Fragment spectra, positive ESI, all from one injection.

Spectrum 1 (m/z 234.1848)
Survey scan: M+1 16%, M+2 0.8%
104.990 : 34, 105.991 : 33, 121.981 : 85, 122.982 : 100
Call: Tentative composition C15H24NO+. A better scan would help confirm this. Much of the strong signal is not assigned to this ion. It comes off at 80.1 min. Energy setting: 35.

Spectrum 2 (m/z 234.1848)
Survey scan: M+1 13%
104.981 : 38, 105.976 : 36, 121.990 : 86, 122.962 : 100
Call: Tentative composition C15H24NO+. A better scan would help confirm this. Much of the strong signal is not assigned to this ion. It comes off at 80.2 min. Energy setting: 35.

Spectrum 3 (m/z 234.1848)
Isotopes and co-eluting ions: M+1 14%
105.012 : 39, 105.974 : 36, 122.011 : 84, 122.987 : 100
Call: Tentative composition C15H24NO+. A better scan would help confirm this. Much of the strong signal is not assigned to this ion. It comes off at 80.2 min. Energy setting: 35.

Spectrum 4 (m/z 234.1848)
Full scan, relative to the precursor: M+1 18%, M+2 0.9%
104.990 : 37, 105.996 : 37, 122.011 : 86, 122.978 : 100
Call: Tentative composition C15H24NO+. A better scan would help confirm this. Much of the strong signal is not assigned to this ion. It comes off at 80.2 min. Energy setting: 35.

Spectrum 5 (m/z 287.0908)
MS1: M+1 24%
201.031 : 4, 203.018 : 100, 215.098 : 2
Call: Tentative composition C16H15O5+. Possibly formed in the source. Much of the strong signal is not assigned to this ion. It comes off at 80.2 min. Energy setting: 35.

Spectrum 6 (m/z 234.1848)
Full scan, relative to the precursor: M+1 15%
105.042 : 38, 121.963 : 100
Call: Composition C15H24NO+; not identified further. A better scan would help confirm this. Much of the strong signal is not assigned to this ion. It comes off at 80.2 min. Energy setting: 35.

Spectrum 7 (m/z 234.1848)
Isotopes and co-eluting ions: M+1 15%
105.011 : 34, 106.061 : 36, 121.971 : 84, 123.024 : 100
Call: Composition C15H24NO+; not identified further. A better scan would help confirm this. Much of the strong signal is not assigned to this ion. It comes off at 80.2 min. Energy setting: 35.

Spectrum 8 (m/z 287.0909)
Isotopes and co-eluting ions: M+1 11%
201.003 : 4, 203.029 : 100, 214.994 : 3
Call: Tentative composition C16H15O5+. Possibly formed in the source. Much of the strong signal is not assigned to this ion. It comes off at 80.3 min. Energy setting: 35.

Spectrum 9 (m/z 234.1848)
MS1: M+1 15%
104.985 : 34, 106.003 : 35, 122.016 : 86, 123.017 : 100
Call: Tentative composition C15H24NO+. Much of the strong signal is not assigned to this ion. It comes off at 80.3 min. Energy setting: 35.

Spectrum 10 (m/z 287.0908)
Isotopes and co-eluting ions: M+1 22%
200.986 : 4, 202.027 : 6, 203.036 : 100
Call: Tentative composition C16H15O5+. Possibly formed in the source. It comes off at 80.3 min. Energy setting: 35.

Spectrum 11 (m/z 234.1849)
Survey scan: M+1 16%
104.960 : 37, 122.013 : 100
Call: Composition C15H24NO+; not identified further. A better scan would help confirm this. Much of the strong signal is not assigned to this ion. It comes off at 80.3 min. Energy setting: 35.

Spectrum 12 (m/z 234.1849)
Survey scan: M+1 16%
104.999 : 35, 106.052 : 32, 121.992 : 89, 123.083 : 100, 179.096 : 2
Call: Composition C15H24NO+; not identified further. A better scan would help confirm this. Much of the strong signal is not assigned to this ion. It comes off at 80.3 min. Energy setting: 35.

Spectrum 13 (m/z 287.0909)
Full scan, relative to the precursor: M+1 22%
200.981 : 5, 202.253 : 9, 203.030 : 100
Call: Tentative composition C16H15O5+. A better scan would help confirm this. Much of the strong signal is not assigned to this ion. It comes off at 80.3 min. Energy setting: 35.

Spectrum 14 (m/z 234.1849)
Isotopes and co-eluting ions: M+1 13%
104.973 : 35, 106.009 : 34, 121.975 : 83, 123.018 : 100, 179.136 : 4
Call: Tentative composition C15H24NO+. Much of the strong signal is not assigned to this ion. It comes off at 80.3 min. Energy setting: 35.

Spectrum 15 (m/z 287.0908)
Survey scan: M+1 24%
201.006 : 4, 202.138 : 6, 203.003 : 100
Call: Tentative composition C16H15O5+. A better scan would help confirm this. Much of the strong signal is not assigned to this ion. It comes off at 80.3 min. Energy setting: 35.

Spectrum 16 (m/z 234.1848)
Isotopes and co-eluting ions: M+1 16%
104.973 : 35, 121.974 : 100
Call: Composition C15H24NO+; not identified further. A better scan would help confirm this. Much of the strong signal is not assigned to this ion. It comes off at 80.3 min. Energy setting: 35.

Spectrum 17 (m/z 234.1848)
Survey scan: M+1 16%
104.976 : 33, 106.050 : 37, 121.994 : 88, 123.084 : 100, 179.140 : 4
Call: Composition C15H24NO+; not identified further. A better scan would help confirm this. Much of the strong signal is not assigned to this ion. It comes off at 80.4 min. Energy setting: 35.

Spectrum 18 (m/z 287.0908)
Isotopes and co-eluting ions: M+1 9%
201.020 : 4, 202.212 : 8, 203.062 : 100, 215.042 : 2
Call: Tentative composition C16H15O5+. A better scan would help confirm this. Much of the strong signal is not assigned to this ion. It comes off at 80.4 min. Energy setting: 35.

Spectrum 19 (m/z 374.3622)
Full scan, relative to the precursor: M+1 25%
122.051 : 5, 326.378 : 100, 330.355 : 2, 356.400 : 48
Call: Tentative composition C22H48NO3+. It comes off at 80.4 min. Energy setting: 35.

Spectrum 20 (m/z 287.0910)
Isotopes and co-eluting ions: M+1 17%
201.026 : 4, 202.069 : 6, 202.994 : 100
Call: Tentative composition C16H15O5+. A better scan would help confirm this. Much of the strong signal is not assigned to this ion. It comes off at 80.4 min. Energy setting: 35.

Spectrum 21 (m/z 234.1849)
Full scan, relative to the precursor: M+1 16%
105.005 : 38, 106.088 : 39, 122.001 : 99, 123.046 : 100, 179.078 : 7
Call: Tentative composition C15H24NO+. Much of the strong signal is not assigned to this ion. It comes off at 80.4 min. Energy setting: 35.

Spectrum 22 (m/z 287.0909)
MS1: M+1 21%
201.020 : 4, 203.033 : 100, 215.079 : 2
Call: Tentative composition C16H15O5+. It comes off at 80.4 min. Energy setting: 35.
Candidates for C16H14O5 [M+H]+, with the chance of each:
- Oxypeucedanin, CC1(C)OC1COc1c2ccoc2cc2oc(=O)ccc12 (0.26)
- Pabulenol, C=C(C)C(O)COc1c2ccoc2cc2oc(=O)ccc12 (0.04)
- Heraclenin, CC1(C)OC1COc1c2occc2cc2ccc(=O)oc12 (0.04)
- something else (0.66)

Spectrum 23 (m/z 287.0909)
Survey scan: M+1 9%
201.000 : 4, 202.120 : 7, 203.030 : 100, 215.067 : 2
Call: Tentative composition C16H15O5+. A better scan would help confirm this. Much of the strong signal is not assigned to this ion. It comes off at 80.4 min. Energy setting: 35.

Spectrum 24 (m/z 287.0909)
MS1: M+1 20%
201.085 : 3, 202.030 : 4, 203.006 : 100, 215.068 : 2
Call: Tentative composition C16H15O5+. A better scan would help confirm this. Much of the strong signal is not assigned to this ion. It comes off at 80.5 min. Energy setting: 35.

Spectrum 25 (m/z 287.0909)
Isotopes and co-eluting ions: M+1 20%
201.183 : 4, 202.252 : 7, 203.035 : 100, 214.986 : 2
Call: Tentative composition C16H15O5+. It comes off at 80.5 min. Energy setting: 35.
Candidates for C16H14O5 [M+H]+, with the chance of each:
- Oxypeucedanin, CC1(C)OC1COc1c2ccoc2cc2oc(=O)ccc12 (0.26)
- Pabulenol, C=C(C)C(O)COc1c2ccoc2cc2oc(=O)ccc12 (0.05)
- something else (0.69)

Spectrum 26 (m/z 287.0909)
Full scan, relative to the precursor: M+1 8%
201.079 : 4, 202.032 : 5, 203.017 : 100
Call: Tentative composition C16H15O5+. A better scan would help confirm this. Much of the strong signal is not assigned to this ion. It comes off at 80.5 min. Energy setting: 35.

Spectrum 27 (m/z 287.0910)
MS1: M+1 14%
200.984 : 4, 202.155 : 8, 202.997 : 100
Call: Tentative composition C16H15O5+. A better scan would help confirm this. It comes off at 80.6 min. Energy setting: 35.

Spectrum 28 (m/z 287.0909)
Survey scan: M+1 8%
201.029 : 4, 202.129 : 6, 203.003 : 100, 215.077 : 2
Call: Tentative composition C16H15O5+. A better scan would help confirm this. Much of the strong signal is not assigned to this ion. It comes off at 80.7 min. Energy setting: 35.

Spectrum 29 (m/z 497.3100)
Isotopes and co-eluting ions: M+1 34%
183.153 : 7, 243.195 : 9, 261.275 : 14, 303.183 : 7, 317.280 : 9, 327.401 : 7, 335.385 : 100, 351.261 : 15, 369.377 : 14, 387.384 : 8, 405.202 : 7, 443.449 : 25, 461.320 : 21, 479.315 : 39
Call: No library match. No confident formula. It comes off at 80.7 min. Energy setting: 35.

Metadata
Listed for the study as a whole: Petroselinum crispum, blank sample
Instrument: LTQ-FT (Thermo Fisher Scientific)
This injection: tissue: shoot; cultivar: Paramount; treatment: cultivation shelf grown
Title: LC-MS analysis of parsley
Accession: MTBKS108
